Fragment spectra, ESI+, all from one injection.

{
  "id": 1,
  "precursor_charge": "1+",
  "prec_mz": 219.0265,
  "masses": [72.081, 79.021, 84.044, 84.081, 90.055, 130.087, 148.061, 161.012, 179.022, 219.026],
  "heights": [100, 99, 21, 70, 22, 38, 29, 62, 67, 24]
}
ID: Low-mass fragments fit 90.055 C3H8NO2+, 84.044 C4H6NO+. Possible markers: 84.044 (glutamate or glutamine fragment). No confident formula. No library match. Retention time: 15 s.

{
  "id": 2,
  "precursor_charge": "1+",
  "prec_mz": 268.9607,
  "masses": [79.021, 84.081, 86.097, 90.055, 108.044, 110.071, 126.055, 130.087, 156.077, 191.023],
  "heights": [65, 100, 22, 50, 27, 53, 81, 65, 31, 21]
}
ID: No confident formula. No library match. Retention time: 15 s.

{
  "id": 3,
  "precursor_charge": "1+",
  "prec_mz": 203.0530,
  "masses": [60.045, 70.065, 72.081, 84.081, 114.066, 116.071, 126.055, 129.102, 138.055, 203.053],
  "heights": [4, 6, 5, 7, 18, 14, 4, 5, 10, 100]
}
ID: Low-mass fragments fit 138.055 C7H8NO2+, 126.055 C6H8NO2+, 60.045 C2H6NO+. No confident formula. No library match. Retention time: 15 s.

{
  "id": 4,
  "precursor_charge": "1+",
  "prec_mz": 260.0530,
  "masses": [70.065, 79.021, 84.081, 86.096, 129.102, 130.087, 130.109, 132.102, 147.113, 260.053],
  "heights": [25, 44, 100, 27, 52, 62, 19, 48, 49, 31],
  "ion": ["C4H8N+", "", "C5H10N+", "C5H12N+", "", "C6H12NO2+", "", "C6H14NO2+", "", "C8H15KNO6+ (precursor)"]
}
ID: C8H15KNO6+; most likely C8H15NO6 as [M+K]+. No structure assigned. Another ion of the same compound would help confirm this. (p = 0.71). Retention time: 16 s.

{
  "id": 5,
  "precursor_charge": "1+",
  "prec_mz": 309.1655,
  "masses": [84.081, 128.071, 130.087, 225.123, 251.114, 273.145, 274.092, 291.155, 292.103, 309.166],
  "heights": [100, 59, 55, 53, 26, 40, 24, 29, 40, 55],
  "ion": ["C5H10N+", "C6H10NO2+", "C6H12NO2+", "C11H17N2O3+ loss of CH8O4", "C10H19O7+ loss of C2H6N2", "C12H21N2O5+ loss of 2 H2O", "", "C12H23N2O6+ loss of H2O", "", "C12H25N2O7+ (precursor)"]
}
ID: Likely fructosyl-lysine, NC(CCCCNCC(=O)C(O)C(O)C(O)CO)C(=O)O (C12H24N2O7, [M+H]+). Likely class: Carboxylic acids and derivatives. (p = 0.76). Retention time: 14 s.
Chance of each structure for C12H24N2O7 [M+H]+: fructosyl-lysine, NC(CCCCNCC(=O)C(O)C(O)C(O)CO)C(=O)O (0.76); not listed (0.24)

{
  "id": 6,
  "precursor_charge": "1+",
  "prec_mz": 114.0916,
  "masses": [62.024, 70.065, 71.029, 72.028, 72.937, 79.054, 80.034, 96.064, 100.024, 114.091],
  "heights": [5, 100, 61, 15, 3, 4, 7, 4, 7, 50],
  "ion": ["", "C4H8N+ loss of C2H4O", "", "", "", "", "", "", "", "C6H12NO+ (precursor)"]
}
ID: C6H12NO+; most likely C6H11NO as [M+H]+. No structure assigned. (p = 0.73). Retention time: 14 s.
Chance of each structure for C6H13NO2 [M+H-H2O]+: Aminocaproic acid, NCCCCCC(=O)O (0.06); 5-amino-6-methyloxan-2-ol, CC1OC(O)CCC1N (0.04); not listed (0.90)

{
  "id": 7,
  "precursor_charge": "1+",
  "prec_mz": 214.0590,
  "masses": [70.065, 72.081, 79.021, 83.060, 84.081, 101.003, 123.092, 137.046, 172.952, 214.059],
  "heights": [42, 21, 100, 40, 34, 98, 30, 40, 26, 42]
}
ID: Best ion formula, uncertain: C6H13KN3O3+. A better scan would help confirm this. Retention time: 16 s.

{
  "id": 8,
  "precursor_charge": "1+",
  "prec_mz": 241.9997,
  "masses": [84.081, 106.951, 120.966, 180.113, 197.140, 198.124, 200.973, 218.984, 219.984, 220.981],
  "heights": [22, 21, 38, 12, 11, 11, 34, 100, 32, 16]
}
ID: Likely inorganic or metal-containing ion. (p = 0.80). Retention time: 13 s.
